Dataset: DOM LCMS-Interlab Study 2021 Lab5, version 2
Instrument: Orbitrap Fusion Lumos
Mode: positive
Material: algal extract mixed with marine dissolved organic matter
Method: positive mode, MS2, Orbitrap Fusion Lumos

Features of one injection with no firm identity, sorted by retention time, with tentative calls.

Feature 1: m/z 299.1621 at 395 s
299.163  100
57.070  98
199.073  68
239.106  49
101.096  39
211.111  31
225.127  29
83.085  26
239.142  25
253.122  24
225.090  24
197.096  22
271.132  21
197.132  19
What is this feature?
Fragments with one fitting formula: 101.096 C6H13O+, 83.085 C6H11+, 57.070 C4H9+.

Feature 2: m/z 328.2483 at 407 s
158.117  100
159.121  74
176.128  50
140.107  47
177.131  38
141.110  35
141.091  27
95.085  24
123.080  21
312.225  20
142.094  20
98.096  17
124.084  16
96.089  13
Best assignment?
Tentatively CC(C)CC1NC(=O)CCCCCCCC(C)OC(=O)CC1O or a related isomer (C18H33NO4, [M+H]+).
Peak assignments: 95.085 C7H11+ | 98.096 C6H12N+ | 123.080 C8H11O+ | 140.107 C8H14NO+ | 141.091 C8H13O2+ | 158.117 C8H16NO2+ | 176.128 C8H18NO3+

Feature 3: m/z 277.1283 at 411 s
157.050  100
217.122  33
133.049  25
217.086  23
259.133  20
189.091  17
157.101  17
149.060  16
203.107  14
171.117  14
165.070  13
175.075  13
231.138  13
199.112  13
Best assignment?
[M+H]+ of C12H20O7; probably Triethyl citrate, CCOC(=O)CC(O)(CC(=O)OCC)C(=O)OCC or a near isomer.
